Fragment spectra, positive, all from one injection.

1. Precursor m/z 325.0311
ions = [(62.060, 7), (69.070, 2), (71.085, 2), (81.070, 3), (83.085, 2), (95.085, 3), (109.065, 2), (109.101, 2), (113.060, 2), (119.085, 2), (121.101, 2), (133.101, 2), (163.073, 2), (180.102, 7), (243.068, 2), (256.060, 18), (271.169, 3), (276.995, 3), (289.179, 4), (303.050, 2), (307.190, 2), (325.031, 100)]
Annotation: Ion formula C15H10NaO7+; adduct and structure open. Another ion of the same compound would help confirm this. Observed at 229 s.

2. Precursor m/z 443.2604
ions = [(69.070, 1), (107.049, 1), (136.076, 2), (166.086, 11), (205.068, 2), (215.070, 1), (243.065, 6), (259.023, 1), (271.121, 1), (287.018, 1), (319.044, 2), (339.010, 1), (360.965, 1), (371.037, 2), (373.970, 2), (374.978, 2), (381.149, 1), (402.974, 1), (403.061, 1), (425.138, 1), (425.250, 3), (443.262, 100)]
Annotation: Losses from the precursor: H2O to 425.250. Fragments with one fitting formula: 136.076 C8H10NO+, 107.049 C7H7O+, 69.070 C5H9+. No formula scored well. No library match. Observed at 231 s.

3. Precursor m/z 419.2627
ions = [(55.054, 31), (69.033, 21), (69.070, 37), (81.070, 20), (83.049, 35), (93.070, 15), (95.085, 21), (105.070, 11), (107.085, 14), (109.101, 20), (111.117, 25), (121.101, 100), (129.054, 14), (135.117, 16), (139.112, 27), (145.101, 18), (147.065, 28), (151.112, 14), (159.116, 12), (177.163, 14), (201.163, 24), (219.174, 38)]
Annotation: Fragments: 219.174 C15H23O+, 121.101 C9H13+, 83.049 C5H7O+, 69.070 C5H9+. Best ion formula, uncertain: C21H39O8+. Estimated probability 0.83. Observed at 236 s.

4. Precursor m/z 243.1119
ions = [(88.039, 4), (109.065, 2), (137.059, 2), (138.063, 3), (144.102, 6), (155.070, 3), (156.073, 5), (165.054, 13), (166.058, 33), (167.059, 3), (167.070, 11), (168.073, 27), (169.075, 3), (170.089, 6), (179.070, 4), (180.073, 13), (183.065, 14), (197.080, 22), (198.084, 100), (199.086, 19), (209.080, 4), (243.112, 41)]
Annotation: Best ion formula, uncertain: C14H15N2O2+. Observed at 238 s.

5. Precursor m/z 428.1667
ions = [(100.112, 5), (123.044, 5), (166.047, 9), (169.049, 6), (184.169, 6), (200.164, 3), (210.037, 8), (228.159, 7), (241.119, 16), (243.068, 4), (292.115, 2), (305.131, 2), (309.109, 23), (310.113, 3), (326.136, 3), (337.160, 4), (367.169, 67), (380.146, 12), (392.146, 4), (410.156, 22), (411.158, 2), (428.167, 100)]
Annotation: Losses from the precursor: H2O to 410.156. Fragment formulas: 410.156 C21H25NNaO6+, 380.146 C20H23NNaO5+, 309.109 C17H18NaO4+, 241.119 C14H18NaO2+, 210.037 C7H9NNaO5+, 166.047 C6H9NNaO3+. Likely formula C21H27NO7 ([M+Na]+, ion C21H27NNaO7+). Estimated probability 0.95. Observed at 244 s.

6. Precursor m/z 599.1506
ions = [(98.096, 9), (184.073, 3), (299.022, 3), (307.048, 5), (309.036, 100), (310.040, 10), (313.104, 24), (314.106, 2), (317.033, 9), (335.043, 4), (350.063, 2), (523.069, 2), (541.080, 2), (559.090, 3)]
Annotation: Fragments with one fitting formula: 98.096 C6H12N+. Formula candidates: C25H31N2O13S+ (82% of fragment height). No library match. Observed at 245 s.

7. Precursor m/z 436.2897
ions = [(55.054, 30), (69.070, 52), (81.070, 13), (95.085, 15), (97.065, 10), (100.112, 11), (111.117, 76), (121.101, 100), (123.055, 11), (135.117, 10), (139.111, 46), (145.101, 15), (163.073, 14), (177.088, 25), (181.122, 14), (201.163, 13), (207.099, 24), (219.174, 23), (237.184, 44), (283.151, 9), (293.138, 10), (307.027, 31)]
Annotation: Best ion formula, uncertain: C21H42NO8+. Another ion of the same compound would help confirm this. Estimated probability 0.58. Observed at 253 s.

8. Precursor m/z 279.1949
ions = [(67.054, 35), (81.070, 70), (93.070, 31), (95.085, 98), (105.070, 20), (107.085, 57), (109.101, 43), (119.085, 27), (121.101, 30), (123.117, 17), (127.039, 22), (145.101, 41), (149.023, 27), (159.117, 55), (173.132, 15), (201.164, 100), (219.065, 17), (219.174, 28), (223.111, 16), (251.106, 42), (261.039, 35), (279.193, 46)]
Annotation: Losses from the precursor: C2H4O2 to 219.174. Peaks explained: 201.164 C15H21+, 107.085 C8H11+, 95.085 C7H11+, 81.070 C6H9+. Likely formula C17H26O3 ([M+H]+, ion C17H27O3+). Estimated probability 0.72. Observed at 258 s.

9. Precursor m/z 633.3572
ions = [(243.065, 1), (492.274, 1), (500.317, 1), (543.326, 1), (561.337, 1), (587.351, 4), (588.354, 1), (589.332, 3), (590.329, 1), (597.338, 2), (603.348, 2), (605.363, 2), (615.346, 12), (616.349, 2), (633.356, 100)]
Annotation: Losses from the precursor: H2O to 615.346, CO to 605.363, CH2O to 603.348, CH2O2 to 587.351. No formula scored well. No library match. Observed at 259 s.

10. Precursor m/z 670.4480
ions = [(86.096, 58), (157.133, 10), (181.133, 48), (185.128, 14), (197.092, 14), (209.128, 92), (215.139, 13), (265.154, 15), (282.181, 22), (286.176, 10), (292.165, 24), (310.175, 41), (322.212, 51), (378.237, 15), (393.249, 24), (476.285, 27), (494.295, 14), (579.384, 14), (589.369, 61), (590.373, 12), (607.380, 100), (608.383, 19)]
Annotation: Losses from the precursor: C3H9NO2 to 579.384. Fragments with one fitting formula: 157.133 C8H17N2O+, 86.096 C5H12N+. No formula scored well. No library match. Observed at 267 s.

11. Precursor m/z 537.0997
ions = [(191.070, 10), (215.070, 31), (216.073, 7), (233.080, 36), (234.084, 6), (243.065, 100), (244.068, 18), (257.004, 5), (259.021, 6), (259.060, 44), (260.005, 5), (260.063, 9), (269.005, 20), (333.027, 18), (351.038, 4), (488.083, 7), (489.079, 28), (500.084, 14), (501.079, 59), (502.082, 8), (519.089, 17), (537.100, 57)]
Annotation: Losses from the precursor: H2O to 519.089, 2 H2O to 501.079. Main product ions: 259.060 C14H11O5+, 243.065 C14H11O4+. Best ion formula, uncertain: C25H22NaO12+. Estimated probability 0.57. Observed at 270 s.

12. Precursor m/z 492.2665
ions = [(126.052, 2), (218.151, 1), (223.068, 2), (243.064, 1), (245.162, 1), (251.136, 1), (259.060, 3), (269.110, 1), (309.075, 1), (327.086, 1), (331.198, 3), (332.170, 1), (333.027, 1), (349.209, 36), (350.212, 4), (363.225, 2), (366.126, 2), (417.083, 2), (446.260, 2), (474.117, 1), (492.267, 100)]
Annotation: Peaks explained: 366.126 C14H21N3NaO7+, 363.225 C18H32N2NaO4+, 349.209 C17H30N2NaO4+, 331.198 C17H28N2NaO3+, 259.060 C14H11O5+, 126.052 C4H9NNaO2+. Best ion formula, uncertain: C23H39N3NaO7+. Estimated probability 0.69. Observed at 270 s.

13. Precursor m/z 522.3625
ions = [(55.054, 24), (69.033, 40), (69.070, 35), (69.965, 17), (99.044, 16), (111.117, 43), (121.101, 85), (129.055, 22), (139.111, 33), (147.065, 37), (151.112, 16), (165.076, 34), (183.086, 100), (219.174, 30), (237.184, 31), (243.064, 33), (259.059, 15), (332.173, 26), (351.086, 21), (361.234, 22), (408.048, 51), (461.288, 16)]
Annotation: Peaks explained: 183.086 C6H15O6+, 121.101 C9H13+. Best ion formula, uncertain: C26H52NO9+. Estimated probability 0.75. Observed at 273 s.

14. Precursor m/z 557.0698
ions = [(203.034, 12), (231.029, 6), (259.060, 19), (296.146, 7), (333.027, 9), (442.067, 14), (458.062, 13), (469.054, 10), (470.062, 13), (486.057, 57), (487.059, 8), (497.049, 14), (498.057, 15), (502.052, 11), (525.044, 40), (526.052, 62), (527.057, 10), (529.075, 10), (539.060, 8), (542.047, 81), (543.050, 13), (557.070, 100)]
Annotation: Losses from the precursor: CO to 529.075, CH4O to 525.044, C2H4O2 to 497.049. Fragments: 539.060 C29H15O11+, 529.075 C28H17O11+, 203.034 C11H7O4+. Likely formula C29H16O12 ([M+H]+, ion C29H17O12+). Estimated probability 0.89. Observed at 273 s.
Ranked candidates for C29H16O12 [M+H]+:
  Morakotin D, COc1cc(O)c2c(c1)C(=O)c1c(c(O)cc(O)c1-c1c(O)cc(O)c3c1C(=O)c1cc(O)cc(O)c1C3=O)C2=O (0.07)
  COc1c2c(cc(O)c1-c1c(O)cc3c(c1O)C(=O)c1c(O)cc(O)cc1C3=O)C(=O)c1cc(O)cc(O)c1C2=O (in silico) (0.06)
  COc1cc(O)c2c(c1-c1c(O)cc(O)c3c1C(=O)c1cc(O)cc(O)c1C3=O)C(=O)c1cc(O)cc(O)c1C2=O (in silico) (0.03)
  something else (0.84)

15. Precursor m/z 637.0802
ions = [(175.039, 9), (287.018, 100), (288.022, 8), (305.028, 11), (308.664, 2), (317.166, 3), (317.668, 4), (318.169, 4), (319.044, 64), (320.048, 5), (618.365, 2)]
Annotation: Best ion formula, uncertain: C30H21O16+. Another ion of the same compound would help confirm this. Estimated probability 0.69. Observed at 279 s.

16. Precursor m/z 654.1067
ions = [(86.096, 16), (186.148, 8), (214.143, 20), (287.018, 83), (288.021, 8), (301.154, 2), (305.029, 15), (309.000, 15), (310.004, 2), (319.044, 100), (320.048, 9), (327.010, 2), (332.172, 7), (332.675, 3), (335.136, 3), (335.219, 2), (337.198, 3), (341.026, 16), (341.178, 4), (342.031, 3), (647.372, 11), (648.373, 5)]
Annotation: Best ion formula, uncertain: C30H24NO16+. Another ion of the same compound would help confirm this. Estimated probability 0.60. Observed at 282 s.

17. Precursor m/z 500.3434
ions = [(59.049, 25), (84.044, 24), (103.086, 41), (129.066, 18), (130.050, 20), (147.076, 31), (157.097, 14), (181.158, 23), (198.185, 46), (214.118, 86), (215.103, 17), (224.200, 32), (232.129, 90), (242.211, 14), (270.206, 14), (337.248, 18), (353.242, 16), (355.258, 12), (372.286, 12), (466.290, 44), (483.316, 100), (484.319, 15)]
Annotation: Losses from the precursor: NH3 to 483.316. Best ion formula, uncertain: C24H46N5O6+. Estimated probability 0.83. Observed at 292 s.

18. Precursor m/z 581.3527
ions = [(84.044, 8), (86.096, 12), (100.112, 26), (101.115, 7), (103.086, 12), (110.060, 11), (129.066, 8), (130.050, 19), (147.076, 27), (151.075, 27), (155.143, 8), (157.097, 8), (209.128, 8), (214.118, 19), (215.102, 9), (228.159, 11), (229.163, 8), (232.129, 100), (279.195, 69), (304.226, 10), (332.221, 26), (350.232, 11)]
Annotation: Assigned ions: 279.195 C17H27O3+, 232.129 C9H18N3O4+, 151.075 C9H11O2+, 147.076 C5H11N2O3+. Best ion formula, uncertain: C29H49N4O8+. Estimated probability 0.80. Observed at 292 s.

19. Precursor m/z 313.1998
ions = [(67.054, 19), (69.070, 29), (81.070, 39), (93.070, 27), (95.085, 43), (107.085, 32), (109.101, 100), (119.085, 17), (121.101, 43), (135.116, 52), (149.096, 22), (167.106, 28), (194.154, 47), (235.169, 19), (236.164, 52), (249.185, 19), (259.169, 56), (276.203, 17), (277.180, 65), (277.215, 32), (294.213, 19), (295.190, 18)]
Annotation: Losses from the precursor: H2O to 295.190, 2 H2O to 277.180, 3 H2O to 259.169, CH2O2 + H2O to 249.185. Main product ions: 277.180 C17H25O3+, 259.169 C17H23O2+, 135.116 C10H15+, 121.101 C9H13+, 109.101 C8H13+, 95.085 C7H11+. Likely formula C17H28O5 ([M+H]+, ion C17H29O5+). Estimated probability 0.71. Observed at 292 s.

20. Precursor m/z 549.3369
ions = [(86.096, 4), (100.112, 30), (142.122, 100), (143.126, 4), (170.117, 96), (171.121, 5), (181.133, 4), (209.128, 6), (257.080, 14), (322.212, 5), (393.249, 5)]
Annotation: Fragments with one fitting formula: 170.117 C9H16NO2+, 142.122 C8H16NO+, 100.112 C6H14N+. No formula scored well. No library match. Observed at 293 s.

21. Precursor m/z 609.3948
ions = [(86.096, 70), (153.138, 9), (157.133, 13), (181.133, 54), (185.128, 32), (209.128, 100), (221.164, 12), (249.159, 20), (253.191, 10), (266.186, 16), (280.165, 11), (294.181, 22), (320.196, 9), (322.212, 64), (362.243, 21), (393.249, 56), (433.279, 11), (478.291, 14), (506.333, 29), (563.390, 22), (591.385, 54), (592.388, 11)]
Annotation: Losses from the precursor: H2O to 591.385, CH2O2 to 563.390. Peaks explained: 591.385 C30H51N6O6+, 393.249 C20H33N4O4+, 322.212 C17H28N3O3+, 209.128 C11H17N2O2+, 181.133 C10H17N2O+, 86.096 C5H12N+. Best ion formula, uncertain: C30H53N6O7+. Estimated probability 0.65. Observed at 295 s.

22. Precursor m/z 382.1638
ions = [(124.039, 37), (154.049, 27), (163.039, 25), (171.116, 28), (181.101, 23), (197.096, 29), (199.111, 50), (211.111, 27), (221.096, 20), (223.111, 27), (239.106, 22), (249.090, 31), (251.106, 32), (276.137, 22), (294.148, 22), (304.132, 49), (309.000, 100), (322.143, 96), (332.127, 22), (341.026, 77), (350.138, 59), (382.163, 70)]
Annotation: Losses from the precursor: CH4O to 350.138, C2H4O2 to 322.143. Assigned ions: 350.138 C21H20NO4+, 322.143 C20H20NO3+, 304.132 C20H18NO2+, 199.111 C14H15O+. Ion formula C22H24NO5+; adduct and structure open. Estimated probability 0.98. Observed at 298 s.

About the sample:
Source: Alternaria
Instrument: Q Exactive
Preparation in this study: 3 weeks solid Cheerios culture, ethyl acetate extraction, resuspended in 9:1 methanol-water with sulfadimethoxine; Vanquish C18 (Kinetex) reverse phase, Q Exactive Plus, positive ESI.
Sample: time: 3 weeks; method: C18 reverse phase, positive ESI, Q Exactive; material: fungal culture extract; extract: ethyl acetate
Project: Chemical and Genetic Fungal Diversity
Accession: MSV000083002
